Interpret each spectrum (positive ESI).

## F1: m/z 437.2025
70.0651 3
72.0812 2
84.0814 2
116.0691 16 C5H10NO2+
120.0788 2
122.0598 3
133.0748 3
149.0685 4
161.0708 8 C9H9N2O+
166.0515 3
167.0834 4
195.0750 100 C9H11N2O3+
196.0778 10
223.0196 2
223.0709 99 C10H11N2O4+
224.0735 11
225.0774 4
232.1442 8 C13H18N3O+
294.1447 8
322.1418 4
ID: Ion formula probably C20H29N4O7+. It comes off at 148 s.

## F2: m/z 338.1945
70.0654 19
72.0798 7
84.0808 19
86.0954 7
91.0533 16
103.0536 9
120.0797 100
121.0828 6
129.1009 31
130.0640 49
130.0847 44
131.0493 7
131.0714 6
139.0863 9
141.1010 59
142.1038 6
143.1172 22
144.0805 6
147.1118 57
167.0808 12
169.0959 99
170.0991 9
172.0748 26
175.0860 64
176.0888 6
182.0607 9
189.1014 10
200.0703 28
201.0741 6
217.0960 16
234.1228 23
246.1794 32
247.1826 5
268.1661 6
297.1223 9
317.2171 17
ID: Ion formula probably C16H29NNaO5+. This ion alone may not settle the call. It comes off at 159 s.

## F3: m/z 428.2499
70.0654 8 C4H8N+
72.0793 10
84.0806 5 C5H10N+
86.0970 5 C5H12N+
110.0711 11 C5H8N3+
116.0690 28
120.0792 7 C8H10N+
129.1014 100 C6H13N2O+
130.1062 9
136.0748 7 C8H10NO+
140.0672 4
141.1024 3
143.1166 16 C7H15N2O+
147.1136 5
155.0830 7
157.0965 59 C7H13N2O2+
157.1303 3
171.1127 14 C8H15N2O2+
173.0903 7 C7H13N2O3+
177.1058 4
183.1461 5
187.1113 4
201.1211 3
211.1433 5 C11H19N2O2+
213.1226 13 C10H17N2O3+
214.1183 46 C9H16N3O3+
215.1230 7
225.1233 4 C11H17N2O3+
267.1787 10
268.1712 3
283.2098 4
285.1903 13 C13H25N4O3+
343.1494 4
425.2357 6
426.1867 3
426.2427 6
ID: Tentatively CC(C)C(NC(=O)CN)C(=O)NCC(=O)NC(C(=O)N1CCCC1C(=O)O)C(C)C or a related isomer (C19H33N5O6, [M+H]+). Class: Polypeptides. It comes off at 160 s.
Chance of each structure for C19H33N5O6 [M+H]+: CC(C)C(NC(=O)CN)C(=O)NCC(=O)NC(C(=O)N1CCCC1C(=O)O)C(C)C: 0.57; none of these: 0.43

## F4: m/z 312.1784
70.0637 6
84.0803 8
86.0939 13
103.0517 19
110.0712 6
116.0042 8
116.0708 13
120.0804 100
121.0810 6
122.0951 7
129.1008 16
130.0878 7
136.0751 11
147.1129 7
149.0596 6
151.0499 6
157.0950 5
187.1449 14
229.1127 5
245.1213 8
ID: By mass alone: 122.0951 C8H12N+, 120.0804 C8H10N+, 116.0708 C5H10NO2+, 84.0803 C5H10N+, 70.0637 C4H8N+. No formula scored well. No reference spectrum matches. It comes off at 160 s.

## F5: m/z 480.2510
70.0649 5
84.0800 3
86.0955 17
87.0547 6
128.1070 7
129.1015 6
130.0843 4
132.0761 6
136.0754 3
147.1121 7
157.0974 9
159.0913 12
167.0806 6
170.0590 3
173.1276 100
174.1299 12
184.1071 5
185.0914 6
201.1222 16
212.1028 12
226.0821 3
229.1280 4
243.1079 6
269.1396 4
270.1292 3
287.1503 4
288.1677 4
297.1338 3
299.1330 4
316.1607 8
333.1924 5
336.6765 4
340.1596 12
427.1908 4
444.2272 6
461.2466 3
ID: By mass alone: 128.1070 C7H14NO+, 87.0547 C3H7N2O+, 86.0955 C5H12N+. No formula scored well. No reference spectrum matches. It comes off at 171 s.

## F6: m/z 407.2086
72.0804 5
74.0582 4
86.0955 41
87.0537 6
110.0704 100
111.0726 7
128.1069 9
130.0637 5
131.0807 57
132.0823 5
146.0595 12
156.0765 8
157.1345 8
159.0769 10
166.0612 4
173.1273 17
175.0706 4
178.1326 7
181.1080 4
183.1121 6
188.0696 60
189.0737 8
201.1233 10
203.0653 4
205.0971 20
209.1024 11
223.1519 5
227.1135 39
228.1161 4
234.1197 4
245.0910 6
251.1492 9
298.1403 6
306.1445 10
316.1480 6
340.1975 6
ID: By mass alone: 131.0807 C5H11N2O2+, 128.1069 C7H14NO+, 86.0955 C5H12N+, 72.0804 C4H10N+. No formula scored well. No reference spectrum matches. It comes off at 179 s.

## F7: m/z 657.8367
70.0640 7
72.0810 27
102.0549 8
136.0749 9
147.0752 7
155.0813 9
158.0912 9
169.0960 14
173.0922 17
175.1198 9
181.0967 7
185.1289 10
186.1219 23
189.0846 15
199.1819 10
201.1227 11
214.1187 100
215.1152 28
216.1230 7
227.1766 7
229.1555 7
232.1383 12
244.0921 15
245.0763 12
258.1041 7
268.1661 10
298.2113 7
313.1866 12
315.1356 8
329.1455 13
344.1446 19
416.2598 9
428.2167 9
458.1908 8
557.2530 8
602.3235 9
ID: By mass alone: 158.0912 C6H12N3O2+, 147.0752 C5H11N2O3+, 102.0549 C4H8NO2+, 72.0810 C4H10N+, 70.0640 C4H8N+. No formula scored well. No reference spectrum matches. It comes off at 186 s.

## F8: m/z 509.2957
70.0660 4
84.0432 7 C4H6NO+
86.0960 38 C5H12N+
101.0702 7 C4H9N2O+
116.0703 12 C5H10NO2+
120.0809 29 C8H10N+
129.1018 8 C6H13N2O+
133.1031 4
136.0737 13 C6H8N4+•
143.0813 3
143.1186 6
158.0819 5
171.1117 3
173.0907 7 C7H13N2O3+
179.1164 4
181.0939 4
182.0793 7 C9H12NO3+
186.0868 5 C7H12N3O3+
187.1061 6 C8H15N2O3+
187.1436 100 C9H19N2O2+
188.1467 6
199.1807 7 C11H23N2O+
213.1246 4
215.0997 3
215.1376 28 C10H19N2O3+
216.1436 3
230.1125 4 C9H16N3O4+
233.1468 16 C10H21N2O4+
249.1210 16 C13H17N2O3+
256.1226 4
277.1158 10 C14H17N2O4+
278.1165 4
280.1631 4
295.1623 17 C15H23N2O4+
296.1692 4 C12H26NO7+
356.1166 3
ID: C25H41N4O7+; most likely C25H40N4O7 as [M+H]+. No structure assigned. It comes off at 187 s.

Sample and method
Organism: Acinonyx jubatus
Instrument: maXis
Run details: material: feces; treatment: pre-transition diet; health: healthy
Title: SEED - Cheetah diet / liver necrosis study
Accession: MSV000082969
